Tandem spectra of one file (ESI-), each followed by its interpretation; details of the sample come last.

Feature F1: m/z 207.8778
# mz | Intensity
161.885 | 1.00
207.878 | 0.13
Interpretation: Likely inorganic or metal-containing ion. Estimated probability 0.80. Observed at 859 s. Collision energy 40.

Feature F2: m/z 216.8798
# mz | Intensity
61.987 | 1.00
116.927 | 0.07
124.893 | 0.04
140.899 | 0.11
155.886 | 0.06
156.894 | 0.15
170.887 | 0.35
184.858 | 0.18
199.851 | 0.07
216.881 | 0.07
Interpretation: Likely inorganic or metal-containing ion. Estimated probability 0.80. Observed at 859 s. Collision energy 40.

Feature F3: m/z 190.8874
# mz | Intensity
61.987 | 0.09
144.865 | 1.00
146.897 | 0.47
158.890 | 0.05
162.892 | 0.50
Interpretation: Likely inorganic or metal-containing ion. Estimated probability 0.80. The spectrum may be mixed. Observed at 860 s. Collision energy 40.

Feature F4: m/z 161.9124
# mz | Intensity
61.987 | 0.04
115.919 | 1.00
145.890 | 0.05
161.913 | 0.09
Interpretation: Likely inorganic or metal-containing ion. Estimated probability 0.80. The spectrum may be mixed. Observed at 859 s. Collision energy 40.

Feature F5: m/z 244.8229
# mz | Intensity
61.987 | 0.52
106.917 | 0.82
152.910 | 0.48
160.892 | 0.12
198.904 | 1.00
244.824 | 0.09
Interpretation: Likely inorganic or metal-containing ion. Estimated probability 0.80. The spectrum may be mixed. Observed at 858 s. Collision energy 40.

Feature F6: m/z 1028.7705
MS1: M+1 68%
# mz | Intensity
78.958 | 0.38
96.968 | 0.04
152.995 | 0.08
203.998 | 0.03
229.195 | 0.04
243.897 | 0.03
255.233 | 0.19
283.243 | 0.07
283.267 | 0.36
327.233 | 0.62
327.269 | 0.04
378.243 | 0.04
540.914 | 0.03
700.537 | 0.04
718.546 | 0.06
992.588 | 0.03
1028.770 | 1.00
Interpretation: Likely formula C61H108NO9P ([M-H]-, ion C61H107NO9P-). Estimated probability 0.90. Observed at 859 s. Collision energy 40.
Peak assignments: 1028.770 precursor; 378.243 C25H32NO2-; 327.269 C23H35O-; 327.233 C22H31O2-; 283.243 C21H31-; 255.233 C16H31O2-; 229.195 C17H25-; 152.995 C3H6O5P-
Candidates for C61H108NO9P [M-H]-, with the chance of each: CCC=CCC=CCC=CCC=CCC=CCC=CCCC(=O)OC(COC(=O)CCCCCCCCCCCCCCC)COP(=O)(O)OCCNC(=O)CCCCCCCCCCCCCCCCC (0.24); CCC=CCC=CCC=CCC=CCC=CCC=CCCC(=O)OC(COC(=O)CCCCCCCCCCCCCCCCC)COP(=O)(O)OCCNC(=O)CCCCCCCCCCCCCCC (0.14); CCC=CCC=CCC=CCC=CCC=CCC=CCCC(=O)OCC(COP(=O)(O)OCCNC(=O)CCCCCCCCCCCCCCCCC)OC(=O)CCCCCCCCCCCCCCC (0.07); CCC=CCC=CCC=CCC=CCC=CCC=CCCC(=O)OCC(COP(=O)(O)OCCNC(=O)CCCCCCC)OC(=O)CCCCCCCCCCCCCCCCCCCCCCCCC (0.06); CCC=CCC=CCC=CCC=CCC=CCC=CCCC(=O)OCC(COP(=O)(O)OCCNC(=O)CCCCCCCCC)OC(=O)CCCCCCCCCCCCCCCCCCCCCCC (0.04); something else (0.45)

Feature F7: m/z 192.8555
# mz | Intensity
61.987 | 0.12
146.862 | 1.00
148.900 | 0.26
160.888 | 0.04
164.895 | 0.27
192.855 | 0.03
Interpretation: Likely inorganic or metal-containing ion. Estimated probability 0.80. The spectrum may be mixed. Observed at 859 s. Collision energy 40.

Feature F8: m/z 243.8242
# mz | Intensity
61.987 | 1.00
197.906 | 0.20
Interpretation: Likely inorganic or metal-containing ion. Estimated probability 0.80. The spectrum may be mixed. Observed at 859 s. Collision energy 40.

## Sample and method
Organism: Mus musculus
MS platform: Thermo Q Exactive Plus Orbitrap
Preparation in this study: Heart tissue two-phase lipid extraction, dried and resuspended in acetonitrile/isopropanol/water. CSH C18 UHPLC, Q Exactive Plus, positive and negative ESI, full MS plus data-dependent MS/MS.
Time: 8 weeks post-surgery
Genotype: Fgf21 floxed control (wild type)
Material: heart
Treatment: sham surgery (control)
Method: negative ion mode, reversed phase C18
Dataset: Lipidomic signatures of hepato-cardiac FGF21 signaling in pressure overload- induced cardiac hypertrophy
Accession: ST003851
